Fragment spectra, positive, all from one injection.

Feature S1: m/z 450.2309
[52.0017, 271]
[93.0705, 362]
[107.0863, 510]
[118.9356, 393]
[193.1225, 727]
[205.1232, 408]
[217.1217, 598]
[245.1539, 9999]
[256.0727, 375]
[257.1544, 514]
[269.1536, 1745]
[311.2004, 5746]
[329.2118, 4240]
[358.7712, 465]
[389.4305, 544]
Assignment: Formula candidates: C24H36NO5S+ (score 0.51, explains 76%); C26H33N3O2P+ (score 0.14, explains 81%). If C24H36NO5S+: peaks explained: 329.2118 C21H29O3+, 311.2004 C21H27O2+, 269.1536 C18H21O2+, 257.1544 C17H21O2+, 245.1539 C16H21O2+, 205.1232 C13H17O2+, 193.1225 C12H17O2+, 107.0863 C8H11+. Observed at 244 s.

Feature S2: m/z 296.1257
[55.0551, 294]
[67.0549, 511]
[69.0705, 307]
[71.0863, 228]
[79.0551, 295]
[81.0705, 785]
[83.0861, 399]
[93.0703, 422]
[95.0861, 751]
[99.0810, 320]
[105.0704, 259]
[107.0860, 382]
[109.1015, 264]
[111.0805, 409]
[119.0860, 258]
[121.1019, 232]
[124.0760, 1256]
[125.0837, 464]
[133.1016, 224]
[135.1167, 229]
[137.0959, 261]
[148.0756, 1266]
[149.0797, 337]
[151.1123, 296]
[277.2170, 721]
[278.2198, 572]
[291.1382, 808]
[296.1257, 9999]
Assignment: C16H19NNaO3+; most likely C16H19NO3 as [M+Na]+. No structure assigned. This ion alone may not settle the call. Confidence 0.89. Observed at 233 s.
Fragment ions: 55.0551 = C4H7+; 67.0549 = C5H7+; 69.0705 = C5H9+; 71.0863 = C5H11+; 79.0551 = C6H7+; 81.0705 = C6H9+; 83.0861 = C6H11+; 93.0703 = C7H9+; 95.0861 = C7H11+; 99.0810 = C6H11O+; 105.0704 = C8H9+; 107.0860 = C8H11+; 109.1015 = C8H13+; 111.0805 = C7H11O+; 119.0860 = C9H11+; 121.1019 = C9H13+; 124.0760 = C7H10NO+; 133.1016 = C10H13+; 135.1167 = C10H15+; 137.0959 = C9H13O+; 148.0756 = C9H10NO+; 151.1123 = C10H15O+; 296.1257 = C16H19NNaO3+ (precursor)

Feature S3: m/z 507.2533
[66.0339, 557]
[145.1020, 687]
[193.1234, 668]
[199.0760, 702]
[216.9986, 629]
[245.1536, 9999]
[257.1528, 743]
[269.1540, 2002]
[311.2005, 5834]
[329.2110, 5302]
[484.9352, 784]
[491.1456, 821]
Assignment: Small ions: 145.1020 C11H13+, 66.0339 C4H4N+. Observed at 241 s.

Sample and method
Organism: Homo sapiens
Instrument: Q Exactive
Method: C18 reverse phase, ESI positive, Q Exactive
Treatment: anti-inflammatory diet
Clinical group: rheumatoid arthritis
Material: feces
Extract: methanol-water (1:1)
Time: visit T2
Study: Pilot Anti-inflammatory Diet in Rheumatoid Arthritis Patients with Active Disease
Tags: rheumatoid arthritis, diet
